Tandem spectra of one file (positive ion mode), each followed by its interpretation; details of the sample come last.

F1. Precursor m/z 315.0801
mz=55.9417 int=1
mz=62.9566 int=1
mz=77.0177 int=1
mz=91.8894 int=1
mz=98.1061 int=1
mz=111.8553 int=2
mz=122.0350 int=2
mz=129.8806 int=1
mz=138.0531 int=2 <C5H9NNaO2+>
mz=151.1258 int=1
mz=152.0638 int=1
mz=182.0425 int=10 <C6H9NNaO4+>
mz=210.9150 int=1
mz=239.0643 int=2 <C8H12N2NaO5+ (loss of C2H4O3)>
mz=246.0489 int=2 <C8H10N2O7+•>
mz=257.0746 int=3 <C8H14N2NaO6+ (loss of C2H2O2)>
mz=315.0800 int=100 <C10H16N2NaO8+ precursor>
What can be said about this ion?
[M+Na]+ of C10H16N2O8; best candidate, uncertain: EDTA, O=C(O)CN(CCN(CC(=O)O)CC(=O)O)CC(=O)O. Likely class: Carboxylic acids and derivatives. Confidence 0.64. RT = 144 s.
Chance of each structure for C10H16N2O8 [M+Na]+: EDTA, O=C(O)CN(CCN(CC(=O)O)CC(=O)O)CC(=O)O: 0.64; not listed: 0.36

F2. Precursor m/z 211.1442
mz=70.0655 int=39 <C4H8N+>
mz=72.0447 int=7 <C3H6NO+>
mz=81.0700 int=5 <C6H9+>
mz=83.0220 int=5
mz=86.0965 int=48 <C5H12N+>
mz=88.0757 int=14 <C4H10NO+>
mz=93.0700 int=8 <C7H9+>
mz=94.0653 int=10 <C6H8N+>
mz=95.0855 int=7 <C7H11+>
mz=97.0650 int=9 <C6H9O+>
mz=98.0601 int=13 <C5H8NO+>
mz=107.0858 int=9 <C8H11+>
mz=109.0650 int=8 <C7H9O+>
mz=109.1016 int=5 <C8H13+>
mz=111.0804 int=7 <C7H11O+>
mz=119.0607 int=11
mz=119.0857 int=7 <C9H11+ (loss of C2H8N2O2)>
mz=135.1171 int=11 <C10H15+ (loss of CH4N2O2)>
mz=147.1171 int=8
mz=151.0750 int=5 <C9H11O2+ (loss of C2H8N2)>
mz=151.1122 int=13 <C10H15O+ (loss of CH4N2O)>
mz=153.0913 int=6 <C9H13O2+ (loss of C2H6N2)>
mz=167.9130 int=5
mz=170.0576 int=18
mz=179.0710 int=8
mz=183.1498 int=7 <C10H19N2O+ (loss of CO)>
mz=187.9172 int=10
mz=211.1444 int=100 <C11H19N2O2+ precursor>
Best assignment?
Likely formula C11H18N2O2 ([M+H]+, ion C11H19N2O2+). Likely class: Carboxylic acids and derivatives. Confidence 0.87. RT = 152 s.
Chance of each structure for C11H18N2O2 [M+H]+: Cyclo(proline-leucine), CC(C)CC1NC(=O)C2CCCN2C1=O: 0.48; not listed: 0.52

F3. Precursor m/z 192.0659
mz=59.0496 int=4
mz=88.0394 int=24 <C3H6NO2+>
mz=110.0090 int=4
mz=128.0195 int=16
mz=146.0450 int=33
mz=146.0603 int=100 <C9H8NO+ (loss of CH2O2)>
mz=147.0636 int=6
mz=174.0551 int=7 <C10H8NO2+ (loss of H2O)>
mz=175.0789 int=9
What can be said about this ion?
Likely formula C10H9NO3 ([M+H]+, ion C10H10NO3+). This scan alone may not settle the call. Confidence 0.78. RT = 144 s.
Chance of each structure for C10H9NO3 [M+H]+: 5-hydroxyindole-3-acetic acid, O=C(O)Cc1c[nH]c2ccc(O)cc12: 0.07; 2-(7-hydroxy-1H-indol-2-yl)acetic acid, O=C(O)Cc1cc2cccc(O)c2[nH]1: 0.04; 2-(2-hydroxy-1H-indol-5-yl)acetic acid, O=C(O)Cc1ccc2[nH]c(O)cc2c1: 0.04; not listed: 0.85

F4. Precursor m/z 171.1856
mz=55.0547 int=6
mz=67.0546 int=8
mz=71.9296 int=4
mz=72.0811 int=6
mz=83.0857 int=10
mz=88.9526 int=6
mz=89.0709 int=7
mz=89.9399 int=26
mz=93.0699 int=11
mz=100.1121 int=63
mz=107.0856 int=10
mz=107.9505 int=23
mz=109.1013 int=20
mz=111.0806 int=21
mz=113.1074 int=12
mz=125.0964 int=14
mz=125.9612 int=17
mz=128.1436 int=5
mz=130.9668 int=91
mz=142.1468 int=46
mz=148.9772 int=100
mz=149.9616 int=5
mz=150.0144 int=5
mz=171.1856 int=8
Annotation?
Ion formula C10H23N2+; adduct and structure open. This scan alone may not settle the call. Some main peaks are unassigned, so the spectrum may be mixed. RT = 155 s

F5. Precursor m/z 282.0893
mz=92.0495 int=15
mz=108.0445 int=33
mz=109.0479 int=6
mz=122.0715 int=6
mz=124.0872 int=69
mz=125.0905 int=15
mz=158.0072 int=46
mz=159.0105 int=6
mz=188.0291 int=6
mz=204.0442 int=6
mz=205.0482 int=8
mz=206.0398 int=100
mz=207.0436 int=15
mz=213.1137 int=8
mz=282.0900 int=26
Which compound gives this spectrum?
Small ions: 124.0872 C6H10N3+, 122.0715 C6H8N3+, 108.0445 C6H6NO+, 92.0495 C6H6N+. Formula: undetermined. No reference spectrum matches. RT = 140 s

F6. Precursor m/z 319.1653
mz=60.0812 int=17 <C3H10N+>
mz=85.0285 int=100 <C4H5O2+>
mz=86.0318 int=4
mz=130.0655 int=80 <C9H8N+>
mz=131.0688 int=9
mz=144.1022 int=5 <C7H14NO2+>
mz=176.0708 int=26 <C10H10NO2+>
mz=260.0917 int=15 <C14H14NO4+ (loss of C3H9N)>
mz=319.1653 int=78 <C17H23N2O4+ precursor>
Annotation?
[M+H]+ of C17H22N2O4; best candidate, uncertain: C[N+](C)(C)CC(CC(=O)[O-])OC(=O)Cc1c[nH]c2ccccc12. Likely class: Indoles and derivatives. Confidence 0.62. RT = 153 s.
Chance of each structure for C17H22N2O4 [M+H]+: C[N+](C)(C)CC(CC(=O)[O-])OC(=O)Cc1c[nH]c2ccccc12: 0.62; not listed: 0.38

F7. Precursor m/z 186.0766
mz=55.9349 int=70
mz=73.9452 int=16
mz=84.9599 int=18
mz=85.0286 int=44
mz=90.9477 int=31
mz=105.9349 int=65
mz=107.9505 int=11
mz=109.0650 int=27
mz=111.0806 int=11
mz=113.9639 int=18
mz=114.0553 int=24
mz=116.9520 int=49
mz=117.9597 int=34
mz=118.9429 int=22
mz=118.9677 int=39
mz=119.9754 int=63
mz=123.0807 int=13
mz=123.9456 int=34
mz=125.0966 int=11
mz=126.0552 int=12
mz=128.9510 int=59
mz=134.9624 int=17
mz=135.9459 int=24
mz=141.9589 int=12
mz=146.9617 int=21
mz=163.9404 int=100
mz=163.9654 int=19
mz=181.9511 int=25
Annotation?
Likely inorganic or metal-containing ion. This scan alone may not settle the call. Confidence 0.78. RT = 145 s

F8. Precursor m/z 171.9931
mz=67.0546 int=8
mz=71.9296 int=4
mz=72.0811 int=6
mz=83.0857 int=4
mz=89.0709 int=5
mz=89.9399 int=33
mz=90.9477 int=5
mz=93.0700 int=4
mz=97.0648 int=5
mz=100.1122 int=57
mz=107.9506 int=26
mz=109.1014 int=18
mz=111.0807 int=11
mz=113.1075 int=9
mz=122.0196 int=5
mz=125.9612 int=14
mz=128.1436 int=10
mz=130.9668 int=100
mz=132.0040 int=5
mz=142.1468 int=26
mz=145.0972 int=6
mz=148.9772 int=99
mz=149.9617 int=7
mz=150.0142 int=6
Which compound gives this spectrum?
Reads as iron adduct ion (FeC4H8N2O2+). Confidence 0.97. RT = 146 s

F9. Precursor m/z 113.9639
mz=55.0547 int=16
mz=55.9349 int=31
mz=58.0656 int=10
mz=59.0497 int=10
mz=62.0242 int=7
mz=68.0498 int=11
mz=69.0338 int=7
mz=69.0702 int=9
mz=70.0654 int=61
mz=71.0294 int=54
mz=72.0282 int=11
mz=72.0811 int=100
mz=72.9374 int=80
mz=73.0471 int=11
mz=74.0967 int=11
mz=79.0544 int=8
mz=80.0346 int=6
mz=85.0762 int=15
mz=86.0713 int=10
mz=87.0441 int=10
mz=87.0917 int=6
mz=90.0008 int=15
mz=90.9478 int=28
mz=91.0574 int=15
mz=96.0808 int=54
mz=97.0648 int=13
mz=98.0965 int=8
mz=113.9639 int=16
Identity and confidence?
Reads as iron adduct ion (FeC2H4NO+). This scan alone may not settle the call. Confidence 0.95. RT = 147 s

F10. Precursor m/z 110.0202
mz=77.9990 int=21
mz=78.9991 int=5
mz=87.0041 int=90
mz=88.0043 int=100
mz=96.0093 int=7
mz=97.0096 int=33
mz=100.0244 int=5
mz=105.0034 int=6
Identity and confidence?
Reads as magnesium adduct ion (MgC2H4N3O+). Confidence 0.91. RT = 141 s

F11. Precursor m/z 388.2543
mz=89.0598 int=100 <C4H9O2+ (piece *CCOCCO)>
mz=90.0631 int=5
mz=133.0863 int=68 <C6H13O3+ (piece *CCOCCOCCO)>
mz=134.0898 int=4
mz=177.1125 int=14 <C8H17O4+ (piece *CCOCCOCCOCCO)>
mz=371.2280 int=15 <C16H35O9+ (loss of NH3)>
Which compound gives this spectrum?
[M+NH4]+ of C16H34O9, probably Octaethylene glycol, OCCOCCOCCOCCOCCOCCOCCOCCO. Likely class: Organooxygen compounds. Confidence 0.74. RT = 140 s.
Chance of each structure for C16H34O9 [M+NH4]+: Octaethylene glycol, OCCOCCOCCOCCOCCOCCOCCOCCO: 0.74; not listed: 0.26

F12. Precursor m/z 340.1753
mz=51.9371 int=5
mz=58.0656 int=7 <C3H8N+>
mz=58.9134 int=6
mz=60.0813 int=10 <C3H10N+>
mz=85.0285 int=100 <C4H5O2+>
mz=99.0733 int=6
mz=105.0699 int=11 <C8H9+>
mz=119.0492 int=8 <C8H7O+>
mz=122.0298 int=6
mz=132.1359 int=8
mz=133.0652 int=27 <C9H9O+>
mz=161.0599 int=17 <C10H9O2+>
mz=163.8384 int=6
mz=164.0705 int=13 <C9H10NO2+>
mz=266.9490 int=7
mz=319.1499 int=8
mz=340.1758 int=46 <C17H26NO6+ precursor>
What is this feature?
Ion formula C17H26NO6+; adduct and structure open. Confidence 1.00. RT = 148 s

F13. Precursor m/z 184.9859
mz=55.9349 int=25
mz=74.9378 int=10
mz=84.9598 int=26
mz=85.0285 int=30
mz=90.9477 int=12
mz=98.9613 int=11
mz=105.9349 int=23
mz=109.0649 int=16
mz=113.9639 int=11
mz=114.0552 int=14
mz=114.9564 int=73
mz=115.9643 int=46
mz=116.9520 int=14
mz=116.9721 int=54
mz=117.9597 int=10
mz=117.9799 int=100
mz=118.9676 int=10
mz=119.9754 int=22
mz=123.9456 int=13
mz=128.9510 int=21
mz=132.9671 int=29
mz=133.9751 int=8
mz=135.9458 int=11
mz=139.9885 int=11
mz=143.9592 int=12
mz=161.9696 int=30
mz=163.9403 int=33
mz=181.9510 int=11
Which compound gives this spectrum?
Likely inorganic or metal-containing ion. Confidence 0.65. RT = 156 s

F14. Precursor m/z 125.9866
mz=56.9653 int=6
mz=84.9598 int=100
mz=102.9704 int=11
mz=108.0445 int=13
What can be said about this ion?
Reads as calcium adduct ion (CaC3H4NO2+). Confidence 0.65. RT = 151 s

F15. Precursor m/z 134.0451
mz=60.0449 int=46 <C2H6NO+ (loss of C2H2O3)>
mz=70.0655 int=6
mz=72.0812 int=8
mz=74.9379 int=8
mz=86.0965 int=5
mz=87.1000 int=10
mz=88.0394 int=100 <C3H6NO2+ (loss of CH2O2)>
mz=90.0009 int=10
mz=90.9479 int=4
mz=91.0007 int=4
mz=99.0062 int=5
mz=106.0654 int=5
mz=106.9923 int=7
mz=115.9644 int=4
mz=116.0712 int=4
mz=125.0031 int=4
mz=126.9559 int=5
Identity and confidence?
[M+H]+ of C4H7NO4, probably Iminodiacetic acid, O=C(O)CNCC(=O)O. Likely class: Carboxylic acids and derivatives. Confidence 0.81. RT = 146 s.
Chance of each structure for C4H7NO4 [M+H]+: Iminodiacetic acid, O=C(O)CNCC(=O)O: 0.81; not listed: 0.19

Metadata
Species: Homo sapiens
Instrument: Q Exactive
Study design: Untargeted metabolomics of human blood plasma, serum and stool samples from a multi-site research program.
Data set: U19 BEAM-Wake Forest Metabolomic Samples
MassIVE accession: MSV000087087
